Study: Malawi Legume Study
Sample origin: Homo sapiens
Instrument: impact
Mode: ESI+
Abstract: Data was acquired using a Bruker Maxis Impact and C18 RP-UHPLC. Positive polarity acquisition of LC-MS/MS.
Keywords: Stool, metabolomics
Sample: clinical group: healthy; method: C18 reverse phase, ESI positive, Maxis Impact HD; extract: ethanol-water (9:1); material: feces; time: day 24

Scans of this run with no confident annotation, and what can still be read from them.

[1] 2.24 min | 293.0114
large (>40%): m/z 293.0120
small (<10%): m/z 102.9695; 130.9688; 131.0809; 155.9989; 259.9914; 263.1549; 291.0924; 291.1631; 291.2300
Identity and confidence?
Tentative composition C9H10N4NaO2S2+. A better scan would help confirm this.

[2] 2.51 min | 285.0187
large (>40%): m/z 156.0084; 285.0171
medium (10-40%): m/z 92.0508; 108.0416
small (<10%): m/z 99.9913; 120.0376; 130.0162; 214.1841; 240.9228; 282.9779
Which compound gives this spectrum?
Small ions: 92.0508 C6H6N+. No formula scored well. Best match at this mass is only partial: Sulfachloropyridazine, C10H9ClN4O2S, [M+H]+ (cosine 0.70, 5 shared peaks).

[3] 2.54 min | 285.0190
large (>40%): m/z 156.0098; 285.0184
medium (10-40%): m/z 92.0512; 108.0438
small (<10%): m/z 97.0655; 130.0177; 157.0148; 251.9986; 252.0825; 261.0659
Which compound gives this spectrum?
[M+H]+ of C10H9ClN4O2S, probably Sulfachloropyridazine, Nc1ccc(S(=O)(=O)Nc2ccc(Cl)nn2)cc1. Likely class: Benzene and substituted derivatives.
Peak assignments: 285.0184 = precursor; 108.0438 = C6H6NO+ (C4H4ClN3OS lost)
Possible structures for C10H9ClN4O2S [M+H]+ (probability): 87% Sulfachloropyridazine, Nc1ccc(S(=O)(=O)Nc2ccc(Cl)nn2)cc1; 4% Sulfaclozine, Nc1ccc(S(=O)(=O)Nc2cncc(Cl)n2)cc1; 9% other

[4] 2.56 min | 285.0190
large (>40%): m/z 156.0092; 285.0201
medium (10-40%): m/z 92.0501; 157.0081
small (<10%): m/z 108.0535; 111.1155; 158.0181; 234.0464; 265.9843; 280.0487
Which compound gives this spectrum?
Tentatively Sulfachloropyridazine, Nc1ccc(S(=O)(=O)Nc2ccc(Cl)nn2)cc1 (C10H9ClN4O2S, [M+H]+). Likely class: Benzene and substituted derivatives.
Peak assignments: 285.0201 = precursor; 92.0501 = C6H6N+ (C4H4ClN3O2S lost)
Possible structures for C10H9ClN4O2S [M+H]+ (probability): 58% Sulfachloropyridazine, Nc1ccc(S(=O)(=O)Nc2ccc(Cl)nn2)cc1; 18% Sulfaclozine, Nc1ccc(S(=O)(=O)Nc2cncc(Cl)n2)cc1; 24% other

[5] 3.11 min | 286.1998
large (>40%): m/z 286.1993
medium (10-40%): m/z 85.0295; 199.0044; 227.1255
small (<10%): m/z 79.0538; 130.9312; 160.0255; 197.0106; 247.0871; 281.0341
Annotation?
Composition C15H28NO4+; not identified further. A better scan would help confirm this.

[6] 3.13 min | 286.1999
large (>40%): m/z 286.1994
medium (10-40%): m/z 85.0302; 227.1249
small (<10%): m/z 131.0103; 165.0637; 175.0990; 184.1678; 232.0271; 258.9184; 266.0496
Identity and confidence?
Tentative composition C15H28NO4+.

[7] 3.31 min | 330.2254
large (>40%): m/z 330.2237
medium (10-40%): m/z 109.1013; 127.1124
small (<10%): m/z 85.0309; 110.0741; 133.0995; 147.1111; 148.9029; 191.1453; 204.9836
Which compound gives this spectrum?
Small ions: 109.1013 C8H13+. No formula scored well. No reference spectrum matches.

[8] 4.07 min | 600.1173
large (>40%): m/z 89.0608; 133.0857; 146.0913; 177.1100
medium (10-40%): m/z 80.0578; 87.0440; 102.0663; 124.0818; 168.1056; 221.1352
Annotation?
Small ions: 146.0913 C5H12N3O2+, 89.0608 C4H9O2+, 87.0440 C4H7O2+. No formula scored well. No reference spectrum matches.

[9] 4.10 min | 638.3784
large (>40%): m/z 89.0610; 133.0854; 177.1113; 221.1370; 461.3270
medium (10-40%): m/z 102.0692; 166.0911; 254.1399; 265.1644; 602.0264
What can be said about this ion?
Small ions: 89.0610 C4H9O2+. No formula scored well. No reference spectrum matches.

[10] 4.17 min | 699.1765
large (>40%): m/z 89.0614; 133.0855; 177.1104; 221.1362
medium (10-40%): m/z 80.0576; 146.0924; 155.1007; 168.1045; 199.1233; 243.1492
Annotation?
No formula scored well. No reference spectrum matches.

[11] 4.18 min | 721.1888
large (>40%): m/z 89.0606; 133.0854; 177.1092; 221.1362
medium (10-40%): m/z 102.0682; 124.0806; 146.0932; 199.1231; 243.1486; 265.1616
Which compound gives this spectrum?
Small ions: 89.0606 C4H9O2+. No formula scored well. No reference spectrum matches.

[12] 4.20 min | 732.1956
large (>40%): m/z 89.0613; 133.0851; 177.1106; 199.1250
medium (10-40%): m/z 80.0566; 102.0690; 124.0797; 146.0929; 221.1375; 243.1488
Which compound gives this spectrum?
Tentative composition C37H34NO15+. A better scan would help confirm this.

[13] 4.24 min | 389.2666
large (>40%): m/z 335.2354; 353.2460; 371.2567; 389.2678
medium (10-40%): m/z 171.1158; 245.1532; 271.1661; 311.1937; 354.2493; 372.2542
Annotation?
Tentatively 7-Ketodeoxycholic acid, CC(CCC(=O)O)C1CCC2C3C(=O)CC4CC(O)CCC4(C)C3CC(O)C12C (C24H38O5, [M+H-H2O]+). Likely class: Steroids and steroid derivatives.
Peak assignments: 389.2678 = precursor; 371.2567 = C24H35O3+ (H2O lost); 353.2460 = C24H33O2+ (2 H2O lost); 335.2354 = C24H31O+ (3 H2O lost); 245.1532 = C16H21O2+ (C8H16O2 lost); 171.1158 = C13H15+
Possible structures (probability): 62% 7-Ketodeoxycholic acid, CC(CCC(=O)O)C1CCC2C3C(=O)CC4CC(O)CCC4(C)C3CC(O)C12C as [M+H-H2O]+; 8% 3,12-Diketocholanic acid, CC(CCC(=O)O)C1CCC2C3CCC4CC(=O)CCC4(C)C3CC(=O)C12C as [M+H]+; 30% other

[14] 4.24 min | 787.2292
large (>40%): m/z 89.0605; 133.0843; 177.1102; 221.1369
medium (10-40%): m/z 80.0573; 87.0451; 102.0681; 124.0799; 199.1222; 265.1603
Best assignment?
Small ions: 89.0605 C4H9O2+, 87.0451 C4H7O2+. No formula scored well. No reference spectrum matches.

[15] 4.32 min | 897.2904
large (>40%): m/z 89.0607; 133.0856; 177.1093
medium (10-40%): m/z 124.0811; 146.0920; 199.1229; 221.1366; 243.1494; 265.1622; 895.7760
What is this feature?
Small ions: 89.0607 C4H9O2+. No formula scored well. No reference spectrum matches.

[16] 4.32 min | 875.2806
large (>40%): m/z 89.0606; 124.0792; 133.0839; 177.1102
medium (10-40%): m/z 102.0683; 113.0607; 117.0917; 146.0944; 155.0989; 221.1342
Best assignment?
Small ions: 117.0917 C6H13O2+, 113.0607 C6H9O2+, 89.0606 C4H9O2+. No formula scored well. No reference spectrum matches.

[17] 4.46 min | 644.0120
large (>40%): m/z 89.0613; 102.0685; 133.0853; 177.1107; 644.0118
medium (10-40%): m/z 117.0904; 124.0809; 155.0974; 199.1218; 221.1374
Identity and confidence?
No formula scored well. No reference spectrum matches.

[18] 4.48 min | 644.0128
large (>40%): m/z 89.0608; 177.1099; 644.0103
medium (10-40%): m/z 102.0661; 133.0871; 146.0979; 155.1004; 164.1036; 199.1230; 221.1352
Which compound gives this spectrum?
Small ions: 89.0608 C4H9O2+. No formula scored well. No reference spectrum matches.

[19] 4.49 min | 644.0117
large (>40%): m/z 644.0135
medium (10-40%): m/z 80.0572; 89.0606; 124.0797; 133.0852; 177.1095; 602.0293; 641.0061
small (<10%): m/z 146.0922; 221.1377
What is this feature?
Small ions: 89.0606 C4H9O2+. No formula scored well. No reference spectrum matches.

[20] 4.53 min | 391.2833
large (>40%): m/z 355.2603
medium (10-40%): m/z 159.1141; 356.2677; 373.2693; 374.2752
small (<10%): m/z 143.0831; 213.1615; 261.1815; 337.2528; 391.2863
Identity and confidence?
Composition C24H39O4+; not identified further. A better scan would help confirm this.

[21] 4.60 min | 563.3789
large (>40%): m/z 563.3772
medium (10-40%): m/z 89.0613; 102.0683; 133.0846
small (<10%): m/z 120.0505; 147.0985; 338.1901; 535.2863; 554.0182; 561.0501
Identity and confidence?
Composition C27H56NaO10+; not identified further. This ion alone may not settle the call.

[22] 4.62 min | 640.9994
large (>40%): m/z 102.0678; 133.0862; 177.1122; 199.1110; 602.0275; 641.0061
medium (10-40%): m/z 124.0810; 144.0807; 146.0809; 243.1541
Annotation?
Small ions: 146.0809 C6H12NO3+, 144.0807 C10H10N+. No formula scored well. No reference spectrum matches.

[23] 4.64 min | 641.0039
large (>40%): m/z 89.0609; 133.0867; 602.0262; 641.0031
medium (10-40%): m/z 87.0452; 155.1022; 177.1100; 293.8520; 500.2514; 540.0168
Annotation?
Small ions: 89.0609 C4H9O2+, 87.0452 C4H7O2+. No formula scored well. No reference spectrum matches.

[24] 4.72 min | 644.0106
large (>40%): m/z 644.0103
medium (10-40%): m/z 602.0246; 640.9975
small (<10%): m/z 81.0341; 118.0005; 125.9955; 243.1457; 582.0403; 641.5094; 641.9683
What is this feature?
No formula scored well. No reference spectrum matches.

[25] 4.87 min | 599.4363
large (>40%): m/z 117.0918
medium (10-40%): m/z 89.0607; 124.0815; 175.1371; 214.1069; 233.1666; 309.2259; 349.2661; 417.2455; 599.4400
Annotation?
Tentative composition C30H63O11+.
Peak assignments: 599.4400 = precursor; 309.2259 = C15H33O6+; 117.0918 = C6H13O2+; 89.0607 = C4H9O2+
Possible structures for C30H62O11 [M+H]+ (probability): 37% PPG (10), CC(O)COC(C)COC(C)COC(C)COC(C)COC(C)COC(C)COC(C)COC(C)COC(C)CO; 5% CC(O)COC(C)COC(C)COC(C)COC(C)COCC(C)OCC(C)OCC(C)OCC(C)OCC(C)O; 58% other

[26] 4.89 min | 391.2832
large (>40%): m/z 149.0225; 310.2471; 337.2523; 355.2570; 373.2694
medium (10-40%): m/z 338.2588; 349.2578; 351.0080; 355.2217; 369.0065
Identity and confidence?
Tentative composition C24H39O4+. Some main peaks are unassigned, so the spectrum may be mixed.

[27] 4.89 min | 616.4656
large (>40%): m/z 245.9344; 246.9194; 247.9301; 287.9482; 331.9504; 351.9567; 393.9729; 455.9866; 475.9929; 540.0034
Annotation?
Tentative composition C30H66NO11+. A better scan would help confirm this. Some main peaks are unassigned, so the spectrum may be mixed.

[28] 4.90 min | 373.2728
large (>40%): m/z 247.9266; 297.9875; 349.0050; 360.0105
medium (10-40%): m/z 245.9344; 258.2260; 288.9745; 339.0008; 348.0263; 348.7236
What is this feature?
Composition C24H37O3+; not identified further. A better scan would help confirm this. Some main peaks are unassigned, so the spectrum may be mixed.

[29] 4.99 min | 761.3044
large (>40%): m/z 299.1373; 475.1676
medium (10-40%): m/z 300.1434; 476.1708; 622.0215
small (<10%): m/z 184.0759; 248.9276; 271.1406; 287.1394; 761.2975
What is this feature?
Tentative composition C39H45N4O12+. Likely class: Tetrapyrroles and derivatives.
Peak assignments: 761.2975 = precursor; 287.1394 = C16H19N2O3+; 184.0759 = C12H10NO+
Possible structures for C39H44N4O12 [M+H]+ (probability): 30% Bilirubin glucuronide, C=CC1=C(C)C(=Cc2[nH]c(Cc3[nH]c(C=C4NC(=O)C(C)=C4C=C)c(C)c3CCC(=O)O)c(CCC(=O)OC3OC(C(=O)O)C(O)C(O)C3O)c2C)NC1=O; 9% mono(glucosyluronic acid)bilirubin, C=CC1=C(C)C(=Cc2[nH]c(Cc3[nH]c(C=C4NC(=O)C(C)=C4C=C)c(C)c3CCC(=O)OC3OC(C(=O)O)C(O)C(O)C3O)c(CCC(=O)O)c2C)NC1=O; 3% C=CC1=C(C)C(=Cc2[nH]c(Cc3[nH]c(C=C4NC(=O)C(C)=C4C=C)c(C)c3CCC(=O)O)c(CCC(=O)OC3C(O)OC(C(=O)O)C(O)C3O)c2C)NC1=O; 58% other

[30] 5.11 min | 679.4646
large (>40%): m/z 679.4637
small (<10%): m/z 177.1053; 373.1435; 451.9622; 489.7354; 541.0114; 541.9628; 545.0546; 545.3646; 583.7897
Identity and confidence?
Tentative composition C33H68NaO12+. This ion alone may not settle the call.

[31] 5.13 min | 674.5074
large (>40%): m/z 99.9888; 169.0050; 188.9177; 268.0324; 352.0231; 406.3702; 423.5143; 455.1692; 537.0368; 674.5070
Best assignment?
Tentative composition C33H72NO12+. A better scan would help confirm this. Some main peaks are unassigned, so the spectrum may be mixed.

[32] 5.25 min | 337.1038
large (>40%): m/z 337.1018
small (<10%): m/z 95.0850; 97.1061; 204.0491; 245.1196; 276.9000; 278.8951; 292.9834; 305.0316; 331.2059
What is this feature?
Composition C18H18NaO5+; not identified further. This ion alone may not settle the call.

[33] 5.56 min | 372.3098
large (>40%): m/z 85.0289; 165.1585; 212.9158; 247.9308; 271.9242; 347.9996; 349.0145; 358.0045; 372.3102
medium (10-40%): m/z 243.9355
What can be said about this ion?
Composition C21H42NO4+; not identified further. A better scan would help confirm this. Some main peaks are unassigned, so the spectrum may be mixed.

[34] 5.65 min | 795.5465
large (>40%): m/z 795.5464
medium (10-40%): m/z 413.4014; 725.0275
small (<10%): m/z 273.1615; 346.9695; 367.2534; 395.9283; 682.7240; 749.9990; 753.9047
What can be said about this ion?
Tentative composition C39H80NaO14+. This ion alone may not settle the call.
